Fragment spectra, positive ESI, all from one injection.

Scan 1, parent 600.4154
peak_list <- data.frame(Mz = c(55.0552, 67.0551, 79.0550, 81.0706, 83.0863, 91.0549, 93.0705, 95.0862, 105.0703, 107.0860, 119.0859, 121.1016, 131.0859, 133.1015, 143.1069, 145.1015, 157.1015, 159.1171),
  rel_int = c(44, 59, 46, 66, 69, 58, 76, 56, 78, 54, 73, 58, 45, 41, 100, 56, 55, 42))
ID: Formula candidates: C29H64NO7P2+, score 0.08. Low-mass fragments fit 143.1069 C8H15O2+, 105.0703 C8H9+, 93.0705 C7H9+. CE 27.5.

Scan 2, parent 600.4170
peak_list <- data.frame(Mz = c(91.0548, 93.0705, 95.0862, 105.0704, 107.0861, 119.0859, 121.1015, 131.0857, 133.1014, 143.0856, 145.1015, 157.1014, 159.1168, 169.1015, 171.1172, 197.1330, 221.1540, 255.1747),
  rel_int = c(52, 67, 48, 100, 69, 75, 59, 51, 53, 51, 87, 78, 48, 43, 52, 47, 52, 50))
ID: Formula candidates: C36H59NO4P+, score 0.14. Low-mass fragments fit 157.1014 C12H13+, 145.1015 C11H13+, 105.0704 C8H9+. CE 27.5.

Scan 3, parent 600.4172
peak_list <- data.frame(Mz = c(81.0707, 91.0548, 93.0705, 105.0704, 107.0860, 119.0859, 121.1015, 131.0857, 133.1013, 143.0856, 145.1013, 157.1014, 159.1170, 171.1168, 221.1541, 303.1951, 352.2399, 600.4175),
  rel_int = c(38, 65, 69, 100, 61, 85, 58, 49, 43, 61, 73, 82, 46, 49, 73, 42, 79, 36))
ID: Low-mass fragments fit 157.1014 C12H13+, 119.0859 C9H11+, 105.0704 C8H9+. CE 27.5.

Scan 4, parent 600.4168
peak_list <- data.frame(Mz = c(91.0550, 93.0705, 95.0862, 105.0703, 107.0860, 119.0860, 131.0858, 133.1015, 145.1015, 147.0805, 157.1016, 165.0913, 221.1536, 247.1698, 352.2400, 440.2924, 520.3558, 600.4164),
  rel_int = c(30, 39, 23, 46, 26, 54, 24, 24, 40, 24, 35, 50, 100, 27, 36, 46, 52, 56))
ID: Low-mass fragments fit 145.1015 C11H13+, 119.0860 C9H11+, 105.0703 C8H9+. CE 27.5.

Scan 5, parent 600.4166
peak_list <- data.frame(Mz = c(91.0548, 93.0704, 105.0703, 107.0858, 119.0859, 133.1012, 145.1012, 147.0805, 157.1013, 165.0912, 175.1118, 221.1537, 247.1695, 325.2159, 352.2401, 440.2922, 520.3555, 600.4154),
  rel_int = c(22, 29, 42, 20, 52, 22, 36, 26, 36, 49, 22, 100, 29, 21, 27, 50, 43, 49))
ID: Low-mass fragments fit 157.1013 C12H13+, 119.0859 C9H11+, 105.0703 C8H9+. CE 27.5.

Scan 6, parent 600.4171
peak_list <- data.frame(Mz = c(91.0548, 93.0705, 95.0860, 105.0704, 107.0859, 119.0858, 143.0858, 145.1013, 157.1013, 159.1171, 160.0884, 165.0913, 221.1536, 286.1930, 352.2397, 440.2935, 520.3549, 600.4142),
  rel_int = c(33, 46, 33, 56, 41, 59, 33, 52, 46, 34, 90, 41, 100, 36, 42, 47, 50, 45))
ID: Formula candidates: C36H59NO4P+, score 0.09. Low-mass fragments fit 145.1013 C11H13+, 119.0858 C9H11+, 105.0704 C8H9+. CE 27.5.

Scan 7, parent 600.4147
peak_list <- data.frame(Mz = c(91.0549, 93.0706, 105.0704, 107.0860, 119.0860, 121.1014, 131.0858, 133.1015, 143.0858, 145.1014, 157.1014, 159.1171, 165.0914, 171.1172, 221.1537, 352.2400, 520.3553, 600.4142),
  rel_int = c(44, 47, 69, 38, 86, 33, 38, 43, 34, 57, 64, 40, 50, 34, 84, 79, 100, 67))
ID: Low-mass fragments fit 157.1014 C12H13+, 119.0860 C9H11+, 105.0704 C8H9+. CE 27.5.

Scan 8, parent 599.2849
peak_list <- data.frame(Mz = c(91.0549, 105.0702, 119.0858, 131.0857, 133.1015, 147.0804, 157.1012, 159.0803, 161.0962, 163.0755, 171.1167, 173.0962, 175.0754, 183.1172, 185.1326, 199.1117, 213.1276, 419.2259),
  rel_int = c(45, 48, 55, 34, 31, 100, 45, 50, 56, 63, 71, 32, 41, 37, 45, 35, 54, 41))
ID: Fragment formulas: 171.1167 C13H15+, 163.0755 C10H11O2+, 161.0962 C11H13O+, 147.0804 C10H11O+. Ion C33H43O10+, likely [M+H]+ of C33H42O10; structure open. CE 27.5.

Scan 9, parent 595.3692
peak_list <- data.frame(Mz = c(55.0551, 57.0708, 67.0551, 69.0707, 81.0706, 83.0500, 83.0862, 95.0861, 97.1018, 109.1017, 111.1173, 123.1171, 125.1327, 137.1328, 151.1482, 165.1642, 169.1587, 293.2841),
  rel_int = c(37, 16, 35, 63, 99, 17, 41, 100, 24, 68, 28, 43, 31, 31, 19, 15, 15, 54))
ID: Ion formula probably C29H55O12+. CE 27.5.

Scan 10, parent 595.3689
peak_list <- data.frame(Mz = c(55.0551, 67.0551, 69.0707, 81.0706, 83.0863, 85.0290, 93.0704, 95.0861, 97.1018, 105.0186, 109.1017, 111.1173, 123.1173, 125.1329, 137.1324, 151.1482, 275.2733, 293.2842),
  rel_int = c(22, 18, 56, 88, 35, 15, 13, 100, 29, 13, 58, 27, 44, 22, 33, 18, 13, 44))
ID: Ion formula probably C29H55O12+. CE 27.5.

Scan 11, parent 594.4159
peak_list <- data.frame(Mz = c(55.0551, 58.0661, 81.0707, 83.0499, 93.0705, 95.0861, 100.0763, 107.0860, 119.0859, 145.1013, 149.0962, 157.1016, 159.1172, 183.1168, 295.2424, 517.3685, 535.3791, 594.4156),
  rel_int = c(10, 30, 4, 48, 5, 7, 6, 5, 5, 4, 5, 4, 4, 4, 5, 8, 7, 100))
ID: Peaks explained: 83.0499 C5H7O+, 58.0661 C3H8N+, 55.0551 C4H7+. Ion formula probably C37H56NO5+. CE 27.5.

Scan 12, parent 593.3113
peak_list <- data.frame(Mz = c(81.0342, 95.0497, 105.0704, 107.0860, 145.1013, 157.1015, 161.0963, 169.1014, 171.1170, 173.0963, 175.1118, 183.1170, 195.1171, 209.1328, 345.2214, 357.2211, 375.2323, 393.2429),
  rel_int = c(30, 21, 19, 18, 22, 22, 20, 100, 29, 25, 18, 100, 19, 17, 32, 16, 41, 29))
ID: Main product ions: 375.2323 C26H31O2+, 345.2214 C25H29O+, 183.1170 C14H15+, 171.1170 C13H15+, 169.1014 C13H13+, 81.0342 C5H5O+. Ion C35H45O8+, likely [M+H]+ of C35H44O8; structure open. CE 27.5.

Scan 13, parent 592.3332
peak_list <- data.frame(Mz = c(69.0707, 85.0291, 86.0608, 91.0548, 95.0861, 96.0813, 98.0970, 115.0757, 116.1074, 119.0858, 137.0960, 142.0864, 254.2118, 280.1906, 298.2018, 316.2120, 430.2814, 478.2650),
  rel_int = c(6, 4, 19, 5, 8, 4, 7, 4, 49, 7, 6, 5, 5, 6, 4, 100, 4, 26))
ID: Fragment formulas: 478.2650 C22H40NO10+, 316.2120 C16H30NO5+, 116.1074 C6H14NO+. Ion formula probably C28H50NO12+. CE 27.5.

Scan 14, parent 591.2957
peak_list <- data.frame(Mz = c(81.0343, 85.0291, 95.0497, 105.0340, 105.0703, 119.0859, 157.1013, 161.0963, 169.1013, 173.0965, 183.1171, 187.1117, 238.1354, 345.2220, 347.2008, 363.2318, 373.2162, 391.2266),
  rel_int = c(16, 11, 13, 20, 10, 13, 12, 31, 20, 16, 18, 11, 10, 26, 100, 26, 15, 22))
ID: Peaks explained: 391.2266 C26H31O3+, 363.2318 C25H31O2+, 347.2008 C24H27O2+, 345.2220 C25H29O+, 161.0963 C11H13O+, 105.0340 C7H5O+. Ion formula probably C35H43O8+. CE 27.5.
Ranked candidates for C35H42O8 [M+H]+: CC(=O)OC1CC(OC(=O)c2ccccc2)C2(C)C3C(OCC13C)C(O)C1(C)C3=C(C)C(c4ccoc4)CC3OCCC12 0.14; CC(=O)OC1CC2C(C)(C3=CCC(c4ccoc4)C31C)C(O)C1OCC3(C)C(O)CC(OC(=O)c4ccccc4)C2(C)C13 0.05; other 0.81

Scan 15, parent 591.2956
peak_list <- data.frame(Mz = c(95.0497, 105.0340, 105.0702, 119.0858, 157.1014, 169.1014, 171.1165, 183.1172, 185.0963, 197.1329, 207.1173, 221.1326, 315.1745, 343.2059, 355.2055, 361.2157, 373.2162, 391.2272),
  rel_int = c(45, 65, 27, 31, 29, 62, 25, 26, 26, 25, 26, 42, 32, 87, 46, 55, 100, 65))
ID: Fragments: 391.2272 C26H31O3+, 373.2162 C26H29O2+, 355.2055 C26H27O+, 343.2059 C25H27O+, 169.1014 C13H13+, 105.0340 C7H5O+. Ion C35H43O8+, likely [M+H]+ of C35H42O8; structure open. Class: Prenol lipids. CE 27.5.
Ranked candidates for C35H42O8 [M+H]+: CC(=O)OC1CC2C(C)(C3=CCC(c4ccoc4)C31C)C(O)C1OCC3(C)C(O)CC(OC(=O)c4ccccc4)C2(C)C13 0.10; CC(=O)OC1CC(OC(=O)c2ccccc2)C2(C)C3C(OCC13C)C(O)C1(C)C3=C(C)C(c4ccoc4)CC3OCCC12 0.07; other 0.83

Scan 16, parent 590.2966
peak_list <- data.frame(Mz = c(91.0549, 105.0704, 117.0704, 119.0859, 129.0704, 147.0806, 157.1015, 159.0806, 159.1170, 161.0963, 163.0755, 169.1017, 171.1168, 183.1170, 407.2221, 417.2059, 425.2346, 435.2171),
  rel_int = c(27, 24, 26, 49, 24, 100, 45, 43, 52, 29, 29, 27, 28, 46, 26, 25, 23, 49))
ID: Low-mass fragments fit 159.1170 C12H15+, 157.1015 C12H13+, 119.0859 C9H11+. CE 27.5.

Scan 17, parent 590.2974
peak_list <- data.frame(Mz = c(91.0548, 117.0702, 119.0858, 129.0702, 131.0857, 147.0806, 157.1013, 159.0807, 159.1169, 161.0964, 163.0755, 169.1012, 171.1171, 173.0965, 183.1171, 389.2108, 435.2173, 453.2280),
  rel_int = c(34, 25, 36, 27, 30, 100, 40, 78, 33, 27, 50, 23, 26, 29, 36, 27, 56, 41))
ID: Low-mass fragments fit 157.1013 C12H13+, 119.0858 C9H11+, 91.0548 C7H7+. CE 27.5.

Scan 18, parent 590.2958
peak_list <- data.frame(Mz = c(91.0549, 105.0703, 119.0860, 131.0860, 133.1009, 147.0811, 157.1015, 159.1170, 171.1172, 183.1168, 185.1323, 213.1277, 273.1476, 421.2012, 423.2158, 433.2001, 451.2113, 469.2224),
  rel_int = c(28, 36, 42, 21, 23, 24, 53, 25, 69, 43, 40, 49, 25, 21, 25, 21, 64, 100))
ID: Main product ions: 469.2224 C27H33O7+, 213.1277 C15H17O+, 183.1168 C14H15+, 171.1172 C13H15+, 157.1015 C12H13+, 119.0860 C9H11+. Ion formula probably C31H44NO10+. CE 27.5.

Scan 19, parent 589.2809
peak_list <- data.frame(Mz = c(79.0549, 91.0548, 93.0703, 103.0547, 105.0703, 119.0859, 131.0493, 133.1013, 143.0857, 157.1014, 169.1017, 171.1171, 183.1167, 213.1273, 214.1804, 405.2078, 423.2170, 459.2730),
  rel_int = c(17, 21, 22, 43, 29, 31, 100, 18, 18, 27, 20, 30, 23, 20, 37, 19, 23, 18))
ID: Main product ions: 171.1171 C13H15+, 157.1014 C12H13+, 131.0493 C9H7O+, 119.0859 C9H11+, 105.0703 C8H9+, 103.0547 C8H7+. Ion C35H41O8+, likely [M+H]+ of C35H40O8; structure open. Class: Prenol lipids. CE 27.5.

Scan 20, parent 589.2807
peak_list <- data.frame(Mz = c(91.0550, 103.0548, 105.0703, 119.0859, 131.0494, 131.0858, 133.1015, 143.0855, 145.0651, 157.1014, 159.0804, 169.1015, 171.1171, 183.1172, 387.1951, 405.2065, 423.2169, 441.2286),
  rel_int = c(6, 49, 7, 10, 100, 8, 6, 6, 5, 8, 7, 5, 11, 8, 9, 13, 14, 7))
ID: Fragment formulas: 423.2169 C26H31O5+, 405.2065 C26H29O4+, 131.0494 C9H7O+, 103.0548 C8H7+. Ion C35H41O8+, likely [M+H]+ of C35H40O8; structure open. Class: Prenol lipids. CE 27.5.

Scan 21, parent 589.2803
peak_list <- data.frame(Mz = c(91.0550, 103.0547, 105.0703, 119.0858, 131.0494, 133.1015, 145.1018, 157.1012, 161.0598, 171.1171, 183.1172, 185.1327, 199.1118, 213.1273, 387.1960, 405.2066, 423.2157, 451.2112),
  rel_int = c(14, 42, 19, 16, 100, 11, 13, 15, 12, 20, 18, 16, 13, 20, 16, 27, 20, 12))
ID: Main product ions: 405.2066 C26H29O4+, 213.1273 C15H17O+, 171.1171 C13H15+, 131.0494 C9H7O+, 105.0703 C8H9+, 103.0547 C8H7+. Ion C35H41O8+, likely [M+H]+ of C35H40O8; structure open. Class: Prenol lipids. CE 27.5.

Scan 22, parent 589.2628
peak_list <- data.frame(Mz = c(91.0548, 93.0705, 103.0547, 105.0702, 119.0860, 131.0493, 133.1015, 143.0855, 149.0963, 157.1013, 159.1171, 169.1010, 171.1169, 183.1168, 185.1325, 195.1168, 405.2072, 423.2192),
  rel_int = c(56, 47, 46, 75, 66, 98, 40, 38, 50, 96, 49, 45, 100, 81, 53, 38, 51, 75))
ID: Formula candidates: C31H41O11+, score 0.17. Low-mass fragments fit 171.1169 C13H15+, 157.1013 C12H13+, 105.0702 C8H9+. CE 27.5.

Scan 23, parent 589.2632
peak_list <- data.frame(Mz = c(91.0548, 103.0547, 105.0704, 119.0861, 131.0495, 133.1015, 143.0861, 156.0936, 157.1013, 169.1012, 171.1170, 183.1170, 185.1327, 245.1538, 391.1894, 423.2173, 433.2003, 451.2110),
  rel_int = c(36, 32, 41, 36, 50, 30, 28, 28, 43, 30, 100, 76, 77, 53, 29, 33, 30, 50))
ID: Low-mass fragments fit 171.1170 C13H15+, 157.1013 C12H13+, 105.0704 C8H9+. CE 27.5.

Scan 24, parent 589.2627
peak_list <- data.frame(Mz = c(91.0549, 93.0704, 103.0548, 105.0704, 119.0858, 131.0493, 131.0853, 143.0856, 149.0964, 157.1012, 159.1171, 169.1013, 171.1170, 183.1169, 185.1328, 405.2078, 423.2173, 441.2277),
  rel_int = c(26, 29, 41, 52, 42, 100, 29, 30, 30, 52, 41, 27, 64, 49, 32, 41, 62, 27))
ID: Formula candidates: C31H41O11+, score 0.17; C29H42NaO11+, score 0.09. Low-mass fragments fit 171.1170 C13H15+, 157.1012 C12H13+, 105.0704 C8H9+. CE 27.5.

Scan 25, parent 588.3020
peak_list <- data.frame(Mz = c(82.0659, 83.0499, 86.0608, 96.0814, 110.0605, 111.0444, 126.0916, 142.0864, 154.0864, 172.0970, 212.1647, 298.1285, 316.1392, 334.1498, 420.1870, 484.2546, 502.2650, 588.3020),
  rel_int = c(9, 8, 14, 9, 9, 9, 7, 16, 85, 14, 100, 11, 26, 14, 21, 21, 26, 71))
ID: Formula candidates: C28H46NO12+, score 0.83. Under C28H46NO12+: fragment formulas: 502.2650 C24H40NO10+, 316.1392 C14H22NO7+, 212.1647 C12H22NO2+, 154.0864 C8H12NO2+. CE 27.5.

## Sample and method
Study organism: Melia azedarach
Mass spectrometer: Q Exactive
Project: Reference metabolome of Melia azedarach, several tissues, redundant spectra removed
